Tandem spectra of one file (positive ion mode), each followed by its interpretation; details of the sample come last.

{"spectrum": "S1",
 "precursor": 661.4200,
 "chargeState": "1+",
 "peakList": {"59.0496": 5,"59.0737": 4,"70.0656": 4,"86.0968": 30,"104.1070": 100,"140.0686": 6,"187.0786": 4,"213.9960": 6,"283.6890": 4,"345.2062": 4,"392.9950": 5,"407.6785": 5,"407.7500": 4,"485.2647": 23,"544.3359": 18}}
Fragments with one fitting formula: 104.1070 C5H14NO+, 86.0968 C5H12N+. Often a marker: 104.1070 (choline), 86.0968 (leucine or isoleucine immonium); isomers are possible. It comes off at 379 s.

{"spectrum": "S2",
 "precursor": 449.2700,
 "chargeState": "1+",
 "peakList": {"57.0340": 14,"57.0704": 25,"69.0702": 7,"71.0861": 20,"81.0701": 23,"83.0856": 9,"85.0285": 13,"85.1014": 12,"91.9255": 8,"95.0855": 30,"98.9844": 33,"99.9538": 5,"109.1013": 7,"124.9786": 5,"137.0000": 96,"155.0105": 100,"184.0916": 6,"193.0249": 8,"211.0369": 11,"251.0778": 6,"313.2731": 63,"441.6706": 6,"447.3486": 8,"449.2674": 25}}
Fragments with one fitting formula: 109.1013 C8H13+, 95.0855 C7H11+, 85.1014 C6H13+, 85.0285 C4H5O2+, 83.0856 C6H11+, 81.0701 C6H9+, 71.0861 C5H11+, 69.0702 C5H9+, 57.0704 C4H9+, 57.0340 C3H5O+. It comes off at 379 s.

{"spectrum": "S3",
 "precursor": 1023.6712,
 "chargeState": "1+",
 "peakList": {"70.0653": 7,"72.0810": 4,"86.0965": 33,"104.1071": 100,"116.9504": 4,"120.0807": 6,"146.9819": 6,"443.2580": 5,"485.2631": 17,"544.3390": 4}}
Fragments with one fitting formula: 120.0807 C8H10N+, 104.1071 C5H14NO+, 86.0965 C5H12N+, 70.0653 C4H8N+. Often a marker: 104.1071 (choline), 86.0965 (leucine or isoleucine immonium); isomers are possible. It comes off at 379 s.

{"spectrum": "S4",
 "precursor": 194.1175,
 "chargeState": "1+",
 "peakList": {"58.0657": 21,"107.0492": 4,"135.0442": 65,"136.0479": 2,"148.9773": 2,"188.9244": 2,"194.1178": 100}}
Tentatively (4-carboxyphenyl)methyl-trimethylazanium, C[N+](C)(C)Cc1ccc(C(=O)O)cc1 (C11H16NO2, [M]+). It comes off at 379 s.
Peaks:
- m/z 58.0657 C3H8N+
- m/z 107.0492 C7H7O+ (loss of C4H9NO)
- m/z 135.0442 C8H7O2+ (loss of C3H9N)
- m/z 194.1178 precursor
Possible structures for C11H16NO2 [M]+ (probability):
- (4-carboxyphenyl)methyl-trimethylazanium, C[N+](C)(C)Cc1ccc(C(=O)O)cc1 58%
- (3-carboxyphenyl)methyl-trimethylazanium, C[N+](C)(C)Cc1cccc(C(=O)O)c1 6%
- not listed 36%

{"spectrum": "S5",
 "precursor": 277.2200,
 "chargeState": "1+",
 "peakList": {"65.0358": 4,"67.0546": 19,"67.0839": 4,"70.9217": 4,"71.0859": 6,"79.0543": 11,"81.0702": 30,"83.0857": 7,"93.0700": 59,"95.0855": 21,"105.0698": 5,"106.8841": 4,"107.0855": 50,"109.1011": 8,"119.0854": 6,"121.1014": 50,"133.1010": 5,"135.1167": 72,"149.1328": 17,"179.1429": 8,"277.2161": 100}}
Fragments with one fitting formula: 71.0859 C5H11+, 67.0546 C5H7+. Ranked ion formulas (unconfirmed): C15H33O2S+, score 0.24. It comes off at 381 s.

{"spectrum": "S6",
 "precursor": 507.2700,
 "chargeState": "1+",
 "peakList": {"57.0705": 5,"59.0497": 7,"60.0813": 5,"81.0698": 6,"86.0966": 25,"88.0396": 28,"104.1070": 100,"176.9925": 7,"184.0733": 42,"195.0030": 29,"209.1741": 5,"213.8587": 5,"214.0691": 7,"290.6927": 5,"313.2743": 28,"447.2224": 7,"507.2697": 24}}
Fragments with one fitting formula: 104.1070 C5H14NO+, 88.0396 C3H6NO2+, 86.0966 C5H12N+, 81.0698 C6H9+, 59.0497 C3H7O+. Often a marker: 104.1070 (choline); isomers are possible. It comes off at 382 s.

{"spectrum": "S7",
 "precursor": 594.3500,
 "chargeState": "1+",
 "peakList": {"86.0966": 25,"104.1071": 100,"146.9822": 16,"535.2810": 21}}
Tentatively the lipid LPC 22:4 (C30H54NO7P, [M+Na]+). It comes off at 383 s.
Peaks:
- m/z 86.0966 C5H12N+
- m/z 104.1071 C5H14NO+
- m/z 146.9822 C2H5NaO4P+
- m/z 535.2810 C27H45NaO7P+ (loss of C3H9N)

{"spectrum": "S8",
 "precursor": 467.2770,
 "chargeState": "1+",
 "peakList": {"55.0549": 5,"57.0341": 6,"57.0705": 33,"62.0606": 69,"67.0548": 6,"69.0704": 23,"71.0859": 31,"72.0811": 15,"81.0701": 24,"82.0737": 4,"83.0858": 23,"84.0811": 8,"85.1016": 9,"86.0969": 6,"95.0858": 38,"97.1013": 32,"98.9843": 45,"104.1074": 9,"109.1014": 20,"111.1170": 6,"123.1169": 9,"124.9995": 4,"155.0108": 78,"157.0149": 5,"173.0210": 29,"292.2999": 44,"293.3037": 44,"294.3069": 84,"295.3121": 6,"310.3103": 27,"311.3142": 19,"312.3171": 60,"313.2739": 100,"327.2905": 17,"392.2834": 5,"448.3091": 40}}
Tentative composition C22H44O8P+. A better scan would help confirm this. It comes off at 386 s.
Peaks:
- m/z 55.0549 C4H7+
- m/z 57.0341 C3H5O+
- m/z 57.0705 C4H9+
- m/z 67.0548 C5H7+
- m/z 69.0704 C5H9+
- m/z 71.0859 C5H11+
- m/z 81.0701 C6H9+
- m/z 83.0858 C6H11+
- m/z 85.1016 C6H13+
- m/z 95.0858 C7H11+
- m/z 97.1013 C7H13+
- m/z 98.9843 H4O4P+
- m/z 109.1014 C8H13+
- m/z 111.1170 C8H15+
- m/z 123.1169 C9H15+
- m/z 124.9995 C2H6O4P+
- m/z 155.0108 C3H8O5P+
- m/z 173.0210 C3H10O6P+
- m/z 313.2739 C19H37O3+
- m/z 327.2905 C20H39O3+

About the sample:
Source: Mus musculus
Instrument: Q Exactive
This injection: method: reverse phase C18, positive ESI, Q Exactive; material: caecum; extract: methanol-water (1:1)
Project: ABX 3D Mouse Plates 1-16
